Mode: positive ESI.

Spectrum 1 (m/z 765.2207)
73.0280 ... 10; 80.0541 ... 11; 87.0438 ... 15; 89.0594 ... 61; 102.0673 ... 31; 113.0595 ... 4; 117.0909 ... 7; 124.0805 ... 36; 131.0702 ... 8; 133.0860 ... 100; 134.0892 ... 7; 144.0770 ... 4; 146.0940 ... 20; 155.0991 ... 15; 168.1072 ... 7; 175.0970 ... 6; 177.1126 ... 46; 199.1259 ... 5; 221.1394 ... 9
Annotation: Fragments with one fitting formula: 89.0594 C4H9O2+, 87.0438 C4H7O2+, 73.0280 C3H5O2+. Commonly read as 89.0594 (polyethylene glycol unit), though other structures fit. Eluted at 323 s.

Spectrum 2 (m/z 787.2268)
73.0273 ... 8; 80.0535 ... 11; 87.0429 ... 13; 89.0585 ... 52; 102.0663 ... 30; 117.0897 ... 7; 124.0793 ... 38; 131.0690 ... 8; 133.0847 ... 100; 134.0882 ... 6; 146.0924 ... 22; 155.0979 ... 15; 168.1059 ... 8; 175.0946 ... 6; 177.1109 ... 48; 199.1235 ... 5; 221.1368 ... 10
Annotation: Fragments with one fitting formula: 89.0585 C4H9O2+, 87.0429 C4H7O2+, 73.0273 C3H5O2+. Commonly read as 89.0585 (polyethylene glycol unit), though other structures fit. Eluted at 325 s.

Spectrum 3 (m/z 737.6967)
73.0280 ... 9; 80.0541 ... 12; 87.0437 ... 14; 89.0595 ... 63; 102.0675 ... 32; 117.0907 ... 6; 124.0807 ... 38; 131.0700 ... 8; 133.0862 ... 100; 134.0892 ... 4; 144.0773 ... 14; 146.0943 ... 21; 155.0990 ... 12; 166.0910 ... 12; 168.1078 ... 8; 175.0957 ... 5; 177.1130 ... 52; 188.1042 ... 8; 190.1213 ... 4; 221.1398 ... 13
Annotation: Fragments with one fitting formula: 89.0595 C4H9O2+, 87.0437 C4H7O2+, 73.0280 C3H5O2+. Commonly read as 89.0595 (polyethylene glycol unit), though other structures fit. Eluted at 322 s.

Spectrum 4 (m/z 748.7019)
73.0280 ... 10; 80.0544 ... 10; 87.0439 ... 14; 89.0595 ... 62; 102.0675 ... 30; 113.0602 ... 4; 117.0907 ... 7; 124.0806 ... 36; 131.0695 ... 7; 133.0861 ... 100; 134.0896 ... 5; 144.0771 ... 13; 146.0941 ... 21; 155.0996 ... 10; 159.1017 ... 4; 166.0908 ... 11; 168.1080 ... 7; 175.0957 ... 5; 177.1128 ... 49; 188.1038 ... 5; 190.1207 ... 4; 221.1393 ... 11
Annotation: Fragments with one fitting formula: 89.0595 C4H9O2+, 87.0439 C4H7O2+, 73.0280 C3H5O2+. Commonly read as 89.0595 (polyethylene glycol unit), though other structures fit. Eluted at 322 s.

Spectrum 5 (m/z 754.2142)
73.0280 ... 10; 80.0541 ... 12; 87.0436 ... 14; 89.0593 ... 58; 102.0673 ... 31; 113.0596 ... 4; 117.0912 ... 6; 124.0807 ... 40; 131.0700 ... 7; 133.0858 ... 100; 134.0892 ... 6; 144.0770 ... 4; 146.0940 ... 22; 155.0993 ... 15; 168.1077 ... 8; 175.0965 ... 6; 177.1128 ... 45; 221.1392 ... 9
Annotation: Fragments with one fitting formula: 89.0593 C4H9O2+, 87.0436 C4H7O2+, 73.0280 C3H5O2+. Commonly read as 89.0593 (polyethylene glycol unit), though other structures fit. Eluted at 323 s.

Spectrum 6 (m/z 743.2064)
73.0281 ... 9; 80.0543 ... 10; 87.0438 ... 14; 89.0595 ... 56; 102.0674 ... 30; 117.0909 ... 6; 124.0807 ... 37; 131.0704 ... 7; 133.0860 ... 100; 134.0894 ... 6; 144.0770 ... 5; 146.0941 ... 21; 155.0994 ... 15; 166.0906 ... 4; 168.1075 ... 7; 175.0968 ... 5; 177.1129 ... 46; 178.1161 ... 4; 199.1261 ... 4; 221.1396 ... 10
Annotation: Fragments with one fitting formula: 89.0595 C4H9O2+, 87.0438 C4H7O2+, 73.0281 C3H5O2+. Commonly read as 89.0595 (polyethylene glycol unit), though other structures fit. Eluted at 321 s.

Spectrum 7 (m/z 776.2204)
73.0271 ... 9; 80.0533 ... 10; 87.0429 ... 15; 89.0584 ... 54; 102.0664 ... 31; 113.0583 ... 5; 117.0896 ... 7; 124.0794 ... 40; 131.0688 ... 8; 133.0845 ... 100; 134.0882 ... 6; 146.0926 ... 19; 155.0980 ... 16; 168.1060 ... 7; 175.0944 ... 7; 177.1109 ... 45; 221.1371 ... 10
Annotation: Fragments with one fitting formula: 89.0584 C4H9O2+, 87.0429 C4H7O2+, 73.0271 C3H5O2+. Commonly read as 89.0584 (polyethylene glycol unit), though other structures fit. Eluted at 325 s.

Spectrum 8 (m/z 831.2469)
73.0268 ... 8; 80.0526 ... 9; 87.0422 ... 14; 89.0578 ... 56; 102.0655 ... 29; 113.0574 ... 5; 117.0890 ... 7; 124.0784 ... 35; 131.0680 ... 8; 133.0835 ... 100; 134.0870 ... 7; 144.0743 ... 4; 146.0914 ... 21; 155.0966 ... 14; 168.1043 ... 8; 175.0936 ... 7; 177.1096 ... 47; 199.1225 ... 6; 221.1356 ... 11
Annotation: Fragments with one fitting formula: 89.0578 C4H9O2+, 87.0422 C4H7O2+, 73.0268 C3H5O2+. Commonly read as 89.0578 (polyethylene glycol unit), though other structures fit. Eluted at 326 s.

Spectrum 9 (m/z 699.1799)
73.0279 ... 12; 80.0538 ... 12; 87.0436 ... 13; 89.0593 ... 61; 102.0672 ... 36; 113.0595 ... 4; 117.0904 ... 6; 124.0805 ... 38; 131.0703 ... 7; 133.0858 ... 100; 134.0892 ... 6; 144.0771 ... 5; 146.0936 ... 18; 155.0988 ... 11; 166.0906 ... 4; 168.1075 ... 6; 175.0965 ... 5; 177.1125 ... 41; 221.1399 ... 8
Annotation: Fragments with one fitting formula: 89.0593 C4H9O2+, 87.0436 C4H7O2+, 73.0279 C3H5O2+. Commonly read as 89.0593 (polyethylene glycol unit), though other structures fit. Eluted at 320 s.

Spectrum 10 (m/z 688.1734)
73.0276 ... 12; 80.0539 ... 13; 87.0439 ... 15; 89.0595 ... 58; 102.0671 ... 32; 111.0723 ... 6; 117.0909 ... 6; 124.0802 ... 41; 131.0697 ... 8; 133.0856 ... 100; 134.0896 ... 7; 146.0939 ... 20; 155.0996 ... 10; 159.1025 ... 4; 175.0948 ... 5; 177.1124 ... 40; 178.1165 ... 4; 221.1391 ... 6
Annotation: Fragments with one fitting formula: 89.0595 C4H9O2+, 87.0439 C4H7O2+, 73.0276 C3H5O2+. Commonly read as 89.0595 (polyethylene glycol unit), though other structures fit. Eluted at 321 s.

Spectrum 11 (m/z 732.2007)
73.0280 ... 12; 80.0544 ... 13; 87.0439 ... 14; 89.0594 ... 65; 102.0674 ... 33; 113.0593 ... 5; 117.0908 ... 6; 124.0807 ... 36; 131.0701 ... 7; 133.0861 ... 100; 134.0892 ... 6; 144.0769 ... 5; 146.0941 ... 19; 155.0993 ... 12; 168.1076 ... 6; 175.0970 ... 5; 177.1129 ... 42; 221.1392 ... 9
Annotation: Fragments with one fitting formula: 89.0594 C4H9O2+, 87.0439 C4H7O2+, 73.0280 C3H5O2+. Commonly read as 89.0594 (polyethylene glycol unit), though other structures fit. Eluted at 321 s.

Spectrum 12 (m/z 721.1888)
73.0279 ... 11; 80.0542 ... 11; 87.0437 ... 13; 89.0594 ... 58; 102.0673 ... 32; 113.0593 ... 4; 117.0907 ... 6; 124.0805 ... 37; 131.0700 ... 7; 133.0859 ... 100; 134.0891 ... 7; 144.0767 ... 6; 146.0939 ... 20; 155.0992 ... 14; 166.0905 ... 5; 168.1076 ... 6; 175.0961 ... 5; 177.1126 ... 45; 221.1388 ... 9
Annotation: Ion formula probably C31H38NaO18+. A better scan would help confirm this. Eluted at 320 s.
Fragment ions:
- 175.0961 C8H15O4+
- 133.0859 C6H13O3+
- 131.0700 C6H11O3+
- 117.0907 C6H13O2+
- 113.0593 C6H9O2+
- 89.0594 C4H9O2+
- 87.0437 C4H7O2+
- 73.0279 C3H5O2+
Candidates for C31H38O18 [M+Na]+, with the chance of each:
- CC(=O)OCC1OC(OC2(COC(C)=O)OC(COC(C)=O)C(O)C2OC(=O)C=Cc2ccc(O)cc2)C(OC(C)=O)C(OC(C)=O)C1O 0.11
- CC(=O)OCC1OC(OC2(COC(C)=O)OC(COC(=O)C=Cc3ccc(O)cc3)C(OC(C)=O)C2O)C(O)C(OC(C)=O)C1OC(C)=O 0.07
- CC(=O)OCC1OC(OC2(COC(C)=O)OC(COC(C)=O)C(OC(C)=O)C2OC(=O)C=Cc2ccc(O)cc2)C(OC(C)=O)C(O)C1O 0.03
- CC(=O)OCC1OC(COC(C)=O)(OC2OC(COC(C)=O)C(OC(C)=O)C(O)C2OC(C)=O)C(OC(=O)C=Cc2cccc(O)c2)C1O 0.03
- CC(=O)OCC1OC(OC2(CO)OC(COC(C)=O)C(OC(C)=O)C2OC(=O)C=Cc2ccc(O)cc2)C(O)C(OC(C)=O)C1OC(C)=O 0.03
- not listed 0.73

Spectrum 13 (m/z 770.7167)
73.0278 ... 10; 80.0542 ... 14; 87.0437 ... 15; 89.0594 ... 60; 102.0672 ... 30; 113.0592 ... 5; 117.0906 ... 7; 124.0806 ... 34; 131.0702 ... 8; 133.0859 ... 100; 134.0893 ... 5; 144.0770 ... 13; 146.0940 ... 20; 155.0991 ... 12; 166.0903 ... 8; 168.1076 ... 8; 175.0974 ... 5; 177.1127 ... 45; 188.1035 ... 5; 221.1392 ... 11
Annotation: Fragments with one fitting formula: 89.0594 C4H9O2+, 87.0437 C4H7O2+, 73.0278 C3H5O2+. Commonly read as 89.0594 (polyethylene glycol unit), though other structures fit. Eluted at 324 s.

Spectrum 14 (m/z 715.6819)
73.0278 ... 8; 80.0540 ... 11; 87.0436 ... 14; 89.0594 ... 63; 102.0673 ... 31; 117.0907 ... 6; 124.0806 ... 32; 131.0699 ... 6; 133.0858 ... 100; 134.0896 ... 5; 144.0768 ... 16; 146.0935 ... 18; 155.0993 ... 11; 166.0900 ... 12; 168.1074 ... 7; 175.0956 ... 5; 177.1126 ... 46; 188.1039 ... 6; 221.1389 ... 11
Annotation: Fragments with one fitting formula: 89.0594 C4H9O2+, 87.0436 C4H7O2+, 73.0278 C3H5O2+. Commonly read as 89.0594 (polyethylene glycol unit), though other structures fit. Eluted at 320 s.

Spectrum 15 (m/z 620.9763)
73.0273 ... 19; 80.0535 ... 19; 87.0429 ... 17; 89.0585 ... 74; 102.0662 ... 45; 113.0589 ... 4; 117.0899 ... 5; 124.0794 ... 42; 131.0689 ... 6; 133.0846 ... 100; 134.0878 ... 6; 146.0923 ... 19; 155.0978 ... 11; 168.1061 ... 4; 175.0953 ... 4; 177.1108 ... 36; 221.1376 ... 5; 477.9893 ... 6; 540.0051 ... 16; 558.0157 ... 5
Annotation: Fragments with one fitting formula: 89.0585 C4H9O2+, 87.0429 C4H7O2+, 73.0273 C3H5O2+. Commonly read as 89.0585 (polyethylene glycol unit), though other structures fit. Eluted at 325 s.

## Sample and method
Source given for the study: Homo sapiens
Instrument: maXis
Extract: ethanol
Method: C18 RP-UHPLC, positive polarity, Bruker maXis Impact
Study: CIAO C18-LC-MS/MS Positive Polarity
